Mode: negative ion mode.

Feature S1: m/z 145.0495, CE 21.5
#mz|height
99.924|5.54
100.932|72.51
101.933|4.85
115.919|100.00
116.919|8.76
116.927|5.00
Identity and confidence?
Reads as inorganic or metal-containing ion. The spectrum may be mixed. RT = 1.9 min

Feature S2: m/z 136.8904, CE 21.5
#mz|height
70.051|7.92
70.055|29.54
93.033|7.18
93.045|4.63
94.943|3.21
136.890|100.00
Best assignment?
Reads as inorganic or metal-containing ion. A better scan would help confirm this. RT = 1.9 min

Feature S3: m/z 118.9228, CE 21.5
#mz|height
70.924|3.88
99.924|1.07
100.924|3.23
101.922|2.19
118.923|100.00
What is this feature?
Reads as inorganic or metal-containing ion. RT = 1.9 min

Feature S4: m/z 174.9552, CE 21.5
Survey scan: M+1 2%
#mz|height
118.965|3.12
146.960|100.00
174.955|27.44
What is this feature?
Reads as inorganic or metal-containing ion. RT = 1.8 min

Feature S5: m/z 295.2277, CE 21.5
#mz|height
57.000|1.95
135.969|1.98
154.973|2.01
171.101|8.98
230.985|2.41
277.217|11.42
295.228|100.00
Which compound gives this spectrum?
Precursor loses H2O to 277.217. Likely the lipid FA 18:2;O (C18H32O3, [M-H]-). The spectrum may be mixed. RT = 1.8 min

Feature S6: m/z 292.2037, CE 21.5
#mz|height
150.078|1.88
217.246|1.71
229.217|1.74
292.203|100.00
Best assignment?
Tentative composition C15H31O3S-. The selected precursor is its M+1 isotope peak. RT = 1.9 min

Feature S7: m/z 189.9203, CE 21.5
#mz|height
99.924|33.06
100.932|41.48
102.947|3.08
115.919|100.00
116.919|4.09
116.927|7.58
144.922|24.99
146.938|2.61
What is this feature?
Reads as inorganic or metal-containing ion. RT = 1.8 min

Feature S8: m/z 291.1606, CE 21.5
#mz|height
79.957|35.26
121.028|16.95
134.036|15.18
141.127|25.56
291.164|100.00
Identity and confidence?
C17H23O4-; most likely C17H24O4 as [M-H]-. No structure assigned. The spectrum may be mixed. RT = 1.8 min

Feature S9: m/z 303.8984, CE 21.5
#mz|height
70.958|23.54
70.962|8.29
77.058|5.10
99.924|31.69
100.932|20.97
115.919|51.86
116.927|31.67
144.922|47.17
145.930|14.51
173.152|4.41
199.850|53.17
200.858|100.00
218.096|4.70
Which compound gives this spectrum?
Reads as inorganic or metal-containing ion. RT = 1.8 min

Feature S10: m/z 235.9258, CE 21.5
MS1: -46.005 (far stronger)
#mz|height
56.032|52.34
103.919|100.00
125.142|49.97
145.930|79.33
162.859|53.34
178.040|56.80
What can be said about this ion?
Reads as inorganic or metal-containing ion. A better scan would help confirm this. RT = 1.9 min

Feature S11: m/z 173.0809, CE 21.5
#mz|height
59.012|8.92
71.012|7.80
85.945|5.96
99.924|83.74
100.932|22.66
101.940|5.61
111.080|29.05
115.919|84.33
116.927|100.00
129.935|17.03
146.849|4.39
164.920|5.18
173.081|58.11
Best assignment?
Reads as inorganic or metal-containing ion. RT = 1.9 min

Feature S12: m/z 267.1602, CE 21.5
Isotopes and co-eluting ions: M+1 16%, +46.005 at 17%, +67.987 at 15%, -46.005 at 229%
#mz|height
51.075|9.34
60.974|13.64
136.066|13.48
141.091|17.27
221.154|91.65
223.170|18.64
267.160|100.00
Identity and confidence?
Precursor loses CO2 to 223.170, CH2O2 to 221.154. Composition C15H23O4-; not identified further. A better scan would help confirm this. RT = 1.8 min

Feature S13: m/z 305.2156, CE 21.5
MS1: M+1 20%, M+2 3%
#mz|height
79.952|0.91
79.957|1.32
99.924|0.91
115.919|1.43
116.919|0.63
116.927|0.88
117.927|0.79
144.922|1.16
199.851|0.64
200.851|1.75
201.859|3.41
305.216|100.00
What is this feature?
Tentative composition C16H33O3S-. RT = 1.9 min

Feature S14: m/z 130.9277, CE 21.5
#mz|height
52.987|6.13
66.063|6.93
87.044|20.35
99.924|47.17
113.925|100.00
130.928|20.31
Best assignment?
Reads as inorganic or metal-containing ion. RT = 1.8 min

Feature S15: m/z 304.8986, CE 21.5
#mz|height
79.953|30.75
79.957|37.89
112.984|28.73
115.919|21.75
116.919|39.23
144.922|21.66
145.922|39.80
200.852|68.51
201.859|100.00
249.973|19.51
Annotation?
Reads as inorganic or metal-containing ion. The spectrum may be mixed. RT = 1.9 min

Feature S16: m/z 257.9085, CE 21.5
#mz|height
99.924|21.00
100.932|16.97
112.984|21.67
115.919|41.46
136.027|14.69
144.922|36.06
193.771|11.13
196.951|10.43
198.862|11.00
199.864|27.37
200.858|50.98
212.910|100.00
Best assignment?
Reads as inorganic or metal-containing ion. RT = 1.9 min

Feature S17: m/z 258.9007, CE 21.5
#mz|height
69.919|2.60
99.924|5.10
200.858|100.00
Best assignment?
Reads as inorganic or metal-containing ion. RT = 1.9 min

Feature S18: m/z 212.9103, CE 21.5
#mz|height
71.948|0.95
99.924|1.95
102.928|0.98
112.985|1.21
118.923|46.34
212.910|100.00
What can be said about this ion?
Reads as inorganic or metal-containing ion. RT = 1.9 min

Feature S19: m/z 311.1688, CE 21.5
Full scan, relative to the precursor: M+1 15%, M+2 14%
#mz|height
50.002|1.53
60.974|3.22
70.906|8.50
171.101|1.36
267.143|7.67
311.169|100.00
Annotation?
Tentative composition C17H27O3S-. A better scan would help confirm this. RT = 1.8 min

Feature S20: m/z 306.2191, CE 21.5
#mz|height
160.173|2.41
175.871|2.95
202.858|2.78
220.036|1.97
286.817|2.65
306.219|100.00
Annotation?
Composition C16H33O3S-; not identified further. The selected precursor is its M+1 isotope peak. RT = 1.8 min

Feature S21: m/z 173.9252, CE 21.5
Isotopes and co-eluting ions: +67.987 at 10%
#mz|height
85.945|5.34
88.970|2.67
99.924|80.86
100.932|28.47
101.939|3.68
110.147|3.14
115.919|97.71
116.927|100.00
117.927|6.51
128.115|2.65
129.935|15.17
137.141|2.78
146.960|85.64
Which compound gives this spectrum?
Reads as inorganic or metal-containing ion. RT = 1.9 min

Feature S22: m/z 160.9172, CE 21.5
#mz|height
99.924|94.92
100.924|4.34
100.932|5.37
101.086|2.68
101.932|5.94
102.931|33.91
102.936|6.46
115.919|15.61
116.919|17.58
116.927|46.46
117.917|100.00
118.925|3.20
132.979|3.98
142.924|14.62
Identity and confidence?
Reads as inorganic or metal-containing ion. The spectrum may be mixed. RT = 1.9 min

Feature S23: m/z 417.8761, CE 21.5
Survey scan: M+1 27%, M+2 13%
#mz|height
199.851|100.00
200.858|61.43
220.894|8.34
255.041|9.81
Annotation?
Reads as inorganic or metal-containing ion. RT = 1.9 min

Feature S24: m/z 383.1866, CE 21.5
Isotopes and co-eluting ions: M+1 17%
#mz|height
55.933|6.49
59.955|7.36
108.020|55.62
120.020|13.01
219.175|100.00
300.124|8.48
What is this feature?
Tentative composition C23H27O5-. RT = 1.9 min

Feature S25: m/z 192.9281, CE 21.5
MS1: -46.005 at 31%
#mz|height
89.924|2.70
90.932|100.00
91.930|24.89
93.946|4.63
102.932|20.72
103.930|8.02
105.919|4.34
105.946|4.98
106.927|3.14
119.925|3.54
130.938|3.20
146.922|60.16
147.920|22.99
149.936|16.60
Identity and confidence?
Reads as inorganic or metal-containing ion. RT = 1.9 min

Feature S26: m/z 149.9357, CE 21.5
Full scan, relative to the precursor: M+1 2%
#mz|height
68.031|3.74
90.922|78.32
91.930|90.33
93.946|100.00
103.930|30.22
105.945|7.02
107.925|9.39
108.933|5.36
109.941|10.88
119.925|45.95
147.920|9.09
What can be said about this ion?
Reads as inorganic or metal-containing ion. RT = 1.9 min

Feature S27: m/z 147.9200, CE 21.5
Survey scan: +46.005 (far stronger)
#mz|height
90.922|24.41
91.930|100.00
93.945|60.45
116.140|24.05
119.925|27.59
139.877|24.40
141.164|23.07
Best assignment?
Reads as inorganic or metal-containing ion. RT = 1.8 min

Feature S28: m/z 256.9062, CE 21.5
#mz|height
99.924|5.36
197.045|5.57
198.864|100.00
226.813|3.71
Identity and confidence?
Reads as inorganic or metal-containing ion. A better scan would help confirm this. RT = 1.9 min

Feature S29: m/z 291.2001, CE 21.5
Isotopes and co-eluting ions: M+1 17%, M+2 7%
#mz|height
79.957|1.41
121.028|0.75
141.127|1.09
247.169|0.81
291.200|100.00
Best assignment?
C15H31O3S-; most likely C15H32O3S as [M-H]-. No structure assigned. RT = 1.8 min

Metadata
Organism: Solanum lycopersicum
Acquired on: Thermo Q Exactive Plus Orbitrap
This injection: strain: Moneymaker; method: C30 reversed phase, negative mode; material: roots; treatment: hypoxia (48 h waterlogging); extract: isopropanol/chloroform/methanol lipid extraction; chromatography: Reversed phase; Thermo Accucore C30 (150 x 2.1mm,2.6um)
Project: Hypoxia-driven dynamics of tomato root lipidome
